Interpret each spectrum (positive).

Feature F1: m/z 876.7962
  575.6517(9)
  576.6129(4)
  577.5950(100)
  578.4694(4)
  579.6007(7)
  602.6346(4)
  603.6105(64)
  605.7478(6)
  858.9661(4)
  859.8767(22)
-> Ion formula probably C55H106NO6+. A better scan would help confirm this. Elutes at 78.4 min.

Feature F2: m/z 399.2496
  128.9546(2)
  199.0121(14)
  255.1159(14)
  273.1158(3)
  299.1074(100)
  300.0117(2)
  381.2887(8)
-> The ion is C18H40O7P+. A better scan would help confirm this. Some main peaks are unassigned, so the spectrum may be mixed. Elutes at 78.5 min.

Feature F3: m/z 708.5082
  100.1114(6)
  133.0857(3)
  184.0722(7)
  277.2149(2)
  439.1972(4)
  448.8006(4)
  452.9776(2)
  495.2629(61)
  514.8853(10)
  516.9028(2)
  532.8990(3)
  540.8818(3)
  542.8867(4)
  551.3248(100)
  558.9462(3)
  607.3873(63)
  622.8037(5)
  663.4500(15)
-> Losses from the precursor: C2H7N to 663.4500. Small ions: 100.1114 C6H14N+. Elutes at 78.5 min.

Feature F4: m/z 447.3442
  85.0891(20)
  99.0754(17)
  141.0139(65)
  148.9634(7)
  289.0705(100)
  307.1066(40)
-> Ion formula probably C28H47O4+. A better scan would help confirm this. Some main peaks are unassigned, so the spectrum may be mixed. Elutes at 78.6 min.

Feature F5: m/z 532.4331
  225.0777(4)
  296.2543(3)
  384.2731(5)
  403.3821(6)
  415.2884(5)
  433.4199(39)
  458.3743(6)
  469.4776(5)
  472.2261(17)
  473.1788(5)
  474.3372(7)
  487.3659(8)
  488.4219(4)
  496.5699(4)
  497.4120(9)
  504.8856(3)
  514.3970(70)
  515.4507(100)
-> Ion formula probably C33H58NO4+. A better scan would help confirm this. Elutes at 78.6 min.

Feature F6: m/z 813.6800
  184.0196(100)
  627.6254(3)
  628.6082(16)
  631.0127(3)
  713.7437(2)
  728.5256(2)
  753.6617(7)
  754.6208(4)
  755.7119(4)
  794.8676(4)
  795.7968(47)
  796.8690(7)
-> Ion formula probably C47H94N2O6P+. A better scan would help confirm this. Elutes at 78.7 min.

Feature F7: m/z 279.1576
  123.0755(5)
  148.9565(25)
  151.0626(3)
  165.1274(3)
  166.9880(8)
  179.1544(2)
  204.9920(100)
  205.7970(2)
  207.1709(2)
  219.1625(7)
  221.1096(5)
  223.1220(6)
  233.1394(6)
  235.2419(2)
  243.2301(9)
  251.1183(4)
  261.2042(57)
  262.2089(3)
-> The ion is C16H23O4+. A better scan would help confirm this. Some main peaks are unassigned, so the spectrum may be mixed. Elutes at 78.8 min.

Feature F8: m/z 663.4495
  427.0620(2)
  439.2019(14) C26H32O4P+
  495.2641(100) C30H40O4P+
  551.3264(63) C34H48O4P+
  607.3892(16) C38H56O4P+
-> [M+H]+ of C42H63O4P, probably Tris(2,4-di-tert-butylphenyl)phosphate, CC(C)(C)c1ccc(OP(=O)(Oc2ccc(C(C)(C)C)cc2C(C)(C)C)Oc2ccc(C(C)(C)C)cc2C(C)(C)C)c(C(C)(C)C)c1. Likely class: Organic phosphoric acids and derivatives. (p = 0.80). Elutes at 78.8 min.
Structure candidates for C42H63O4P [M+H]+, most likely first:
Tris(2,4-di-tert-butylphenyl)phosphate, CC(C)(C)c1ccc(OP(=O)(Oc2ccc(C(C)(C)C)cc2C(C)(C)C)Oc2ccc(C(C)(C)C)cc2C(C)(C)C)c(C(C)(C)C)c1 (80%)
tris(3,5-ditert-butylphenyl) phosphate, CC(C)(C)c1cc(OP(=O)(Oc2cc(C(C)(C)C)cc(C(C)(C)C)c2)Oc2cc(C(C)(C)C)cc(C(C)(C)C)c2)cc(C(C)(C)C)c1 (4%)
other (16%)

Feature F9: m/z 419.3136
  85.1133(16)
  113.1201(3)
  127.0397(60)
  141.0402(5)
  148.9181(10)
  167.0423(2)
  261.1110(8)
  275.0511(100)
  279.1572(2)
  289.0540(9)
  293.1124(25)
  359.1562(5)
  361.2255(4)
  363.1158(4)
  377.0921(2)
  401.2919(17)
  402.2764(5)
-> Ion formula probably C26H43O4+. A better scan would help confirm this. Some main peaks are unassigned, so the spectrum may be mixed. Elutes at 78.8 min.

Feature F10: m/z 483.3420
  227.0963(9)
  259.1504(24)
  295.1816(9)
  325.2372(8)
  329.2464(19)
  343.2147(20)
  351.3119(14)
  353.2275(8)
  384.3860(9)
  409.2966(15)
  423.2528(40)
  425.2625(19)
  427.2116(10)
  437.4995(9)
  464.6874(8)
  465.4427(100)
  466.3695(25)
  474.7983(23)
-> Ion formula probably C29H48NaO4+. Another ion of the same compound would help confirm this. Elutes at 78.9 min.

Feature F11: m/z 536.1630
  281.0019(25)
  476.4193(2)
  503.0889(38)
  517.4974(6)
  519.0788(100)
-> Reads as siloxane background ion. A better scan would help confirm this. (p = 0.93). Elutes at 79.0 min.

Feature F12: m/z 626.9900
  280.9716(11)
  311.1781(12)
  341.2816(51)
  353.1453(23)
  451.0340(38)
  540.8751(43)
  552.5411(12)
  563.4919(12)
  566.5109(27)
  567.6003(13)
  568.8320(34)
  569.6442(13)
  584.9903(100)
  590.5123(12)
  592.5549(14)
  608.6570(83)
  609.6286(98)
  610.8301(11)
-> Reads as inorganic or metal-containing ion. A better scan would help confirm this. (p = 0.78). Elutes at 79.0 min.

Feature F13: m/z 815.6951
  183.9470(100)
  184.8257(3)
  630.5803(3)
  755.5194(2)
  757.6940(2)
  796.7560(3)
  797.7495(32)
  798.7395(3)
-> Ion formula probably C47H96N2O6P+. A better scan would help confirm this. Some main peaks are unassigned, so the spectrum may be mixed. Elutes at 79.1 min.

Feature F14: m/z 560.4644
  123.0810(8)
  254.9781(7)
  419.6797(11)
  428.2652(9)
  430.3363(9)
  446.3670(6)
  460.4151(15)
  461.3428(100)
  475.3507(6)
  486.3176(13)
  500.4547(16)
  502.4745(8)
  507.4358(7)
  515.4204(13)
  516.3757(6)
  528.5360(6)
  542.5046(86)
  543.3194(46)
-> Ion formula probably C35H62NO4+. A better scan would help confirm this. Some main peaks are unassigned, so the spectrum may be mixed. Elutes at 79.1 min.

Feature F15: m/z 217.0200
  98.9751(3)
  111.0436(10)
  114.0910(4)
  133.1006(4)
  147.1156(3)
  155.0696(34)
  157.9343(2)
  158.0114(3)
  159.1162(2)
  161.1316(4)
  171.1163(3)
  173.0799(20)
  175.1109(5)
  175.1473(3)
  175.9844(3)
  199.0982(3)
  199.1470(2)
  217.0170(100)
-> No confident match or formula. Elutes at 79.3 min.

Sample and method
Sample origin: Mus musculus
Instrument: LTQ Orbitrap Velos
Material: lung
Time: 1 days
Method: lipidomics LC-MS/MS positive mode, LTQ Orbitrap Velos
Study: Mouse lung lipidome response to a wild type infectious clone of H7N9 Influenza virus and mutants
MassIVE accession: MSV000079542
